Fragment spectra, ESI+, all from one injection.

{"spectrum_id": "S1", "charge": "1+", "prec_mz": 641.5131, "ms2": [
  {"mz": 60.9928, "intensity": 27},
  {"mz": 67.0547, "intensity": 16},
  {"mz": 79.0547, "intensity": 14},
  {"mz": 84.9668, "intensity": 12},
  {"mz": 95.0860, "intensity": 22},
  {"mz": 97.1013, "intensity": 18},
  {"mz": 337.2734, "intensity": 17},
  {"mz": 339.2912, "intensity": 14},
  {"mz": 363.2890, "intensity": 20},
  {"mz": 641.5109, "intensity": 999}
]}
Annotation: Best ion formula, uncertain: C39H70NaO5+. Eluted at 11.3 min.
Peak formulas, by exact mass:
- 641.5109: C39H70NaO5+ (precursor)
- 363.2890: C21H40NaO3+
- 339.2912: C21H39O3+
- 337.2734: C19H38NaO3+
- 97.1013: C7H13+
- 95.0860: C7H11+
- 79.0547: C6H7+
- 67.0547: C5H7+
- 60.9928: CHO3+

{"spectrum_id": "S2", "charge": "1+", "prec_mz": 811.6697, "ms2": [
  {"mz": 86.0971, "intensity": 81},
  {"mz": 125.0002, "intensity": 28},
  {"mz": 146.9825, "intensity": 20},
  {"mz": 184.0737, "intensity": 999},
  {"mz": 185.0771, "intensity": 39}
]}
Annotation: Likely the lipid SM 42:3;O2 (C47H91N2O6P, [M+H]+). Estimated probability 0.76. Eluted at 11.3 min.
Peak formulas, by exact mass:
- 184.0737: C5H15NO4P+
- 86.0971: C5H12N+

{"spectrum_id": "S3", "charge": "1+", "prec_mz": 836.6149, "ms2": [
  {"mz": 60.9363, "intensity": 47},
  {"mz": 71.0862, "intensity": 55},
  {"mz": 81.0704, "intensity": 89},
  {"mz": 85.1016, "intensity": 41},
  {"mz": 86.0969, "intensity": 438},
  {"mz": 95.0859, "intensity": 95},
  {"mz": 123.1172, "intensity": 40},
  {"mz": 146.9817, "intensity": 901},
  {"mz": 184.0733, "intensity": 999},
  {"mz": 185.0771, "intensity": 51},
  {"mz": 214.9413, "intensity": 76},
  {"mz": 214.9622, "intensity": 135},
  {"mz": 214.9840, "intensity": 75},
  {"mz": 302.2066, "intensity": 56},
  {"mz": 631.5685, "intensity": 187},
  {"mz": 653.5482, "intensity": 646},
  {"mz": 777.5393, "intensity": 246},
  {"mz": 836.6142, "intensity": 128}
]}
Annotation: Best ion formula, uncertain: C46H88NNaO8P+. Likely class: Glycerophospholipids. Estimated probability 0.88. Eluted at 11.4 min.
Peak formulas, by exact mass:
- 836.6142: C46H88NNaO8P+ (precursor)
- 146.9817: C2H5NaO4P+
- 123.1172: C9H15+
- 95.0859: C7H11+
- 86.0969: C5H12N+
- 85.1016: C6H13+
- 81.0704: C6H9+
- 71.0862: C5H11+

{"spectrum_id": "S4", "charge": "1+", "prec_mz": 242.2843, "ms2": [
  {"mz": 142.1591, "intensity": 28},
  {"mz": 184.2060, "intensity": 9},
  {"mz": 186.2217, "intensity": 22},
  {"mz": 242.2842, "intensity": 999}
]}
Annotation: [M]+ of C16H36N; probably Tetrabutylammonium, CCCC[N+](CCCC)(CCCC)CCCC or a near isomer. Likely class: Organonitrogen compounds. Estimated probability 0.88. Eluted at 11.4 min.
Peak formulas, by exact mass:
- 242.2842: C16H36N+ (precursor)
- 186.2217: C12H28N+ (C4H8 lost)
- 184.2060: C12H26N+ (C4H10 lost)
- 142.1591: C9H20N+
Possible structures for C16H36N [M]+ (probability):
- 0.48 Tetrabutylammonium, CCCC[N+](CCCC)(CCCC)CCCC
- 0.52 something else

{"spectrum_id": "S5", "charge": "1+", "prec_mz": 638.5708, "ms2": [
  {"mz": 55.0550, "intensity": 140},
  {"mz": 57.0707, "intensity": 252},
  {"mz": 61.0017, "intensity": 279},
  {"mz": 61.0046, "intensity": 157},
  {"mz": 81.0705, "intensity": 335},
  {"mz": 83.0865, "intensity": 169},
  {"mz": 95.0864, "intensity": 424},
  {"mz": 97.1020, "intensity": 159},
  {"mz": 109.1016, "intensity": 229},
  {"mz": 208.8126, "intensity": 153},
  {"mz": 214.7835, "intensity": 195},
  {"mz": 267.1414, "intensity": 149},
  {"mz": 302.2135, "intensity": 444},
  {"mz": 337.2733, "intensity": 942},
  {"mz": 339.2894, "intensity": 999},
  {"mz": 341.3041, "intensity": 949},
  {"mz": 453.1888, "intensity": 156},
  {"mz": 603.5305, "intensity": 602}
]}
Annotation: Ion formula C39H76NO5+; adduct and structure open. This scan alone may not settle the call. Eluted at 11.8 min.

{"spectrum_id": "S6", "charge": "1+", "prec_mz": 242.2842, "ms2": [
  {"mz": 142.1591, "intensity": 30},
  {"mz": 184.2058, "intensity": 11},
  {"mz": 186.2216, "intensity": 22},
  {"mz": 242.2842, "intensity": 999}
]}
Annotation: [M]+ of C16H36N; probably Tetrabutylammonium, CCCC[N+](CCCC)(CCCC)CCCC or a near isomer. Likely class: Organonitrogen compounds. Estimated probability 0.88. Eluted at 11.9 min.
Peak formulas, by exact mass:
- 242.2842: C16H36N+ (precursor)
- 186.2216: C12H28N+ (C4H8 lost)
- 184.2058: C12H26N+ (C4H10 lost)
- 142.1591: C9H20N+
Possible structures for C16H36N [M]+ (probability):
- 0.48 Tetrabutylammonium, CCCC[N+](CCCC)(CCCC)CCCC
- 0.52 something else

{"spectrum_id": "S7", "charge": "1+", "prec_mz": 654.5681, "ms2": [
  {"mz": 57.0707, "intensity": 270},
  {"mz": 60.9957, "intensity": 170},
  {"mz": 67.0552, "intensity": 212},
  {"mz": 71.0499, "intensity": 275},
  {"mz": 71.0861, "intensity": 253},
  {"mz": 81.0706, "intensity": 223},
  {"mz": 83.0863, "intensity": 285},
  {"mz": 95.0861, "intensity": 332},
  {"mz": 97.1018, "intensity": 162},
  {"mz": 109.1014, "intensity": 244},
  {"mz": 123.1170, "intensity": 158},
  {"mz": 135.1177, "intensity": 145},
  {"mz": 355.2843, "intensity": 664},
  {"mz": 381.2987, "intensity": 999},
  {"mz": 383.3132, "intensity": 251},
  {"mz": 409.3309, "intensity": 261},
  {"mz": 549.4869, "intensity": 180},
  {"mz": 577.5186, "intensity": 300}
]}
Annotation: Ion formula C39H76NO6+; adduct and structure open. Likely class: Glycerolipids. Estimated probability 1.00. Eluted at 12.1 min.
Peak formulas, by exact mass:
- 355.2843: C21H39O4+
- 135.1177: C10H15+
- 123.1170: C9H15+
- 109.1014: C8H13+
- 97.1018: C7H13+
- 95.0861: C7H11+
- 83.0863: C6H11+
- 81.0706: C6H9+
- 71.0861: C5H11+
- 71.0499: C4H7O+
- 67.0552: C5H7+
- 57.0707: C4H9+

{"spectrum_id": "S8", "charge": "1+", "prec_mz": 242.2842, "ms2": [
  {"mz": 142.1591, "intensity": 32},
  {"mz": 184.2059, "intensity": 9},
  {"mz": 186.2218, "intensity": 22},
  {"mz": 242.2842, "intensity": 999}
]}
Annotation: [M]+ of C16H36N; probably Tetrabutylammonium, CCCC[N+](CCCC)(CCCC)CCCC or a near isomer. Likely class: Organonitrogen compounds. Estimated probability 0.88. Eluted at 12.1 min.
Peak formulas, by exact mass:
- 242.2842: C16H36N+ (precursor)
- 186.2218: C12H28N+ (C4H8 lost)
- 184.2059: C12H26N+ (C4H10 lost)
- 142.1591: C9H20N+
Possible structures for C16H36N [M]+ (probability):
- 0.48 Tetrabutylammonium, CCCC[N+](CCCC)(CCCC)CCCC
- 0.52 something else

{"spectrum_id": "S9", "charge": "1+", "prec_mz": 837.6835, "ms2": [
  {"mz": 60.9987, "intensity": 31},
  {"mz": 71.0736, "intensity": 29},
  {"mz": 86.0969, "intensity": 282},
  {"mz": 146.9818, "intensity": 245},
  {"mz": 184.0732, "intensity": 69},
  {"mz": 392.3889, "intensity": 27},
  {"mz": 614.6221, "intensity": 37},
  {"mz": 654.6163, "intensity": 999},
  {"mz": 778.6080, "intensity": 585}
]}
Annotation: Likely the lipid SM 42:1;O2 (C47H95N2O6P, [M+Na]+). Estimated probability 0.84. Eluted at 12.2 min.
Peak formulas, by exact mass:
- 654.6163: C42H81NNaO2+
- 146.9818: C2H5NaO4P+
- 86.0969: C5H12N+

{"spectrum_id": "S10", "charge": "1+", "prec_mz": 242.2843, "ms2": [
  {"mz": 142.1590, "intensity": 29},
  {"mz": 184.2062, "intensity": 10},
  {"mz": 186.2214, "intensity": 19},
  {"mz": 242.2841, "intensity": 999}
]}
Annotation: [M]+ of C16H36N; probably Tetrabutylammonium, CCCC[N+](CCCC)(CCCC)CCCC or a near isomer. Likely class: Organonitrogen compounds. Estimated probability 0.88. Eluted at 12.3 min.
Peak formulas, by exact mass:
- 242.2841: C16H36N+ (precursor)
- 186.2214: C12H28N+ (C4H8 lost)
- 184.2062: C12H26N+ (C4H10 lost)
- 142.1590: C9H20N+
Possible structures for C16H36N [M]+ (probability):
- 0.48 Tetrabutylammonium, CCCC[N+](CCCC)(CCCC)CCCC
- 0.52 something else

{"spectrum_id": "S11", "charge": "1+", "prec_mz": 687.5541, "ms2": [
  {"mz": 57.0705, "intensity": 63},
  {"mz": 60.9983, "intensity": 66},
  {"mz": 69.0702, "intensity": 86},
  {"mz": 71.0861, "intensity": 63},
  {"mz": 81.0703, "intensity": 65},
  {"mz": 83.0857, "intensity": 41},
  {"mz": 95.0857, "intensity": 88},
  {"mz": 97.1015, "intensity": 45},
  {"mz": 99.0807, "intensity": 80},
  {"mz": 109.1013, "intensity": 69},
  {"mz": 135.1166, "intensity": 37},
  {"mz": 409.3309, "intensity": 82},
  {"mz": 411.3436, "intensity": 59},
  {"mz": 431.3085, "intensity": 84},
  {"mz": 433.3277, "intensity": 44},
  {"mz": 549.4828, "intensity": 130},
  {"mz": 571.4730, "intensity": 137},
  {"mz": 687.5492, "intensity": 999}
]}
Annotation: Small ions: 109.1013 C8H13+, 99.0807 C6H11O+, 97.1015 C7H13+, 95.0857 C7H11+, 83.0857 C6H11+, 81.0703 C6H9+, 71.0861 C5H11+, 69.0702 C5H9+, 57.0705 C4H9+. No confident formula. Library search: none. Eluted at 12.3 min.

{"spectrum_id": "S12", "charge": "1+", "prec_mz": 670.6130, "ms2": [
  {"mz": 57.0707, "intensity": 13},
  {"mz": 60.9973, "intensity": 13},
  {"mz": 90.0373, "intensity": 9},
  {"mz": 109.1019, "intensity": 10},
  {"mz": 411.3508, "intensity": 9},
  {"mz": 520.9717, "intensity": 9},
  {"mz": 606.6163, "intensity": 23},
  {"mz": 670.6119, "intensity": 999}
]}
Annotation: Best ion formula, uncertain: C42H81NNaO3+. This ion alone may not settle the call. Eluted at 12.6 min.

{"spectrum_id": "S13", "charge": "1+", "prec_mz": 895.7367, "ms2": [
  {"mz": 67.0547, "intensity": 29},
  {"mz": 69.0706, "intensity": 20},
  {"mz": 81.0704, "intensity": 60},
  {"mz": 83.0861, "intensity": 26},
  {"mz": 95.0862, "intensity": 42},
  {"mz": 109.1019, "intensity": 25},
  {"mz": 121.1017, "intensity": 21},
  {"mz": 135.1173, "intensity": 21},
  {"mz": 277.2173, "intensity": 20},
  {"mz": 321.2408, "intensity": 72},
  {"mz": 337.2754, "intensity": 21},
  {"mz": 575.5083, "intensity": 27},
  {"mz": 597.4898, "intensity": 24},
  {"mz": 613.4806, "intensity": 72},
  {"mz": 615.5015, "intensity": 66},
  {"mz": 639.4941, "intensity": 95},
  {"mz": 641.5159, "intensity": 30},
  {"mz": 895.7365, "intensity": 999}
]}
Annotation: Ion formula C55H100NaO7+; adduct and structure open. Likely class: Glycerolipids. Estimated probability 0.97. Eluted at 12.6 min.
Peak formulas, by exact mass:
- 895.7365: C55H100NaO7+ (precursor)
- 615.5015: C39H67O5+
- 613.4806: C37H66NaO5+
- 337.2754: C21H37O3+
- 321.2408: C18H34NaO3+
- 277.2173: C18H29O2+
- 135.1173: C10H15+
- 121.1017: C9H13+
- 109.1019: C8H13+
- 95.0862: C7H11+
- 83.0861: C6H11+
- 81.0704: C6H9+
- 69.0706: C5H9+
- 67.0547: C5H7+

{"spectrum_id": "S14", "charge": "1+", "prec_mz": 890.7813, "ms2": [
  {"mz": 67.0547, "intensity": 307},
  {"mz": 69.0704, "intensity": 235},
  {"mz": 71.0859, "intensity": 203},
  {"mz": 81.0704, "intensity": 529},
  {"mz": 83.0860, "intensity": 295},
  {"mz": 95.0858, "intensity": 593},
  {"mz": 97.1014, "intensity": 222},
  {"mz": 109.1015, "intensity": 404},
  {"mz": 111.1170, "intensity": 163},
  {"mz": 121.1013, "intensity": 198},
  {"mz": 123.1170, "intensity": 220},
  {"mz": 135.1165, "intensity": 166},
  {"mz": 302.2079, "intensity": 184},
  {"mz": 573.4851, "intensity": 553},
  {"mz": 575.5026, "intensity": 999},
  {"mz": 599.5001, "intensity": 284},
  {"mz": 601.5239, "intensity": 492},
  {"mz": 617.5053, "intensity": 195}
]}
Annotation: Ion formula C55H104NO7+; adduct and structure open. Likely class: Glycerolipids. Estimated probability 0.94. Eluted at 12.7 min.
Peak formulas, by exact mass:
- 617.5053: C38H67NO5+•
- 601.5239: C39H69O4+
- 135.1165: C10H15+
- 123.1170: C9H15+
- 121.1013: C9H13+
- 111.1170: C8H15+
- 109.1015: C8H13+
- 97.1014: C7H13+
- 95.0858: C7H11+
- 83.0860: C6H11+
- 81.0704: C6H9+
- 71.0859: C5H11+
- 69.0704: C5H9+
- 67.0547: C5H7+

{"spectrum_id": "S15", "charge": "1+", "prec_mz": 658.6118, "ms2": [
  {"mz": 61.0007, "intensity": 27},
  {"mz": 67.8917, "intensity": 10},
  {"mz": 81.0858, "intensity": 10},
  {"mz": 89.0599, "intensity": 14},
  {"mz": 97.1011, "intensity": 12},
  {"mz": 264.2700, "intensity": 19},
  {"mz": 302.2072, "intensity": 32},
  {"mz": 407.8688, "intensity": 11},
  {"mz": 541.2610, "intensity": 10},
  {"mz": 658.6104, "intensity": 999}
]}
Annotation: Ion formula C41H81NNaO3+; adduct and structure open. This ion alone may not settle the call. Eluted at 12.8 min.

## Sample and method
Organism or sample type: Mus musculus
Mass spectrometer: Thermo Q Exactive HF-X Orbitrap
Strain: C57BL/6J
Method: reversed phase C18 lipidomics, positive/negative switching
Material: liver
Extract: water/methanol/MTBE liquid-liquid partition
Genotype: p53 K316P mutant
Sample metadata: experimental factor(s): p53 K316P m/m
Dataset: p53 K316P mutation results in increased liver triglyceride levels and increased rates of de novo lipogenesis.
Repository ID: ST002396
